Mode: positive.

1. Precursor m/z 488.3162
S (20-100%): 488.3164 [precursor]
M (5-20%): 86.0966 [C5H12N+]	132.1017 [C6H14NO2+]
W (0-5%): 465.2130	470.3633	447.2459	363.7747	211.1466	62.9923
Call: Tentatively CSCCNC(=O)CCC(C)C1CCC2C3CCC4CC(O)CCC4(C)C3CC(O)C12C or a related isomer (C27H47NO3S, [M+Na]+). Likely class: Steroids and steroid derivatives. This ion alone may not settle the call. RT = 318 s

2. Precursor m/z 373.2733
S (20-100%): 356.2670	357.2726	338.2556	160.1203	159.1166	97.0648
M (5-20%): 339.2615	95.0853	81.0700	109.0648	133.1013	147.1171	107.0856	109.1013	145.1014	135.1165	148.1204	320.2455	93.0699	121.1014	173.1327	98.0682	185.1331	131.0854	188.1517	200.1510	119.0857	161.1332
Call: Best ion formula, uncertain: C24H37O3+. Some main peaks are unassigned, so the spectrum may be mixed. RT = 319 s

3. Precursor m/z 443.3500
S (20-100%): 75.0266	209.1326 [C16H17+]	149.0963 [C10H13O+]	210.1364
M (5-20%): 95.0857 [C7H11+]	161.1326 [C12H17+]	333.2204	109.1013 [C8H13+]	123.1176 [C9H15+]	225.1272 [C16H17O+]	81.0699 [C6H9+]	92.0531	352.2352	145.1007 [C11H13+]	91.9120	121.1013 [C9H13+]	131.0859 [C10H11+]	105.0696 [C8H9+]
Call: Composition C29H47O3+; not identified further. This scan alone may not settle the call. RT = 320 s.
Possible structures for C29H46O3 [M+H]+ (probability): 7-Oxocholesteryl acetate, CC(=O)OC1CCC2(C)C(=CC(=O)C3C2CCC2(C)C(C(C)CCCC(C)C)CCC32)C1: 29% | other: 71%

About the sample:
Organism: Rattus norvegicus
MS platform: Q Exactive
Preparation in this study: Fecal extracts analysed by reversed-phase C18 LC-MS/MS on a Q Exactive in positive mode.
Treatment: prebiotic diet
Setting: normal light-dark cycle
Material: feces
Title: ONR Primary - Rat - fecal
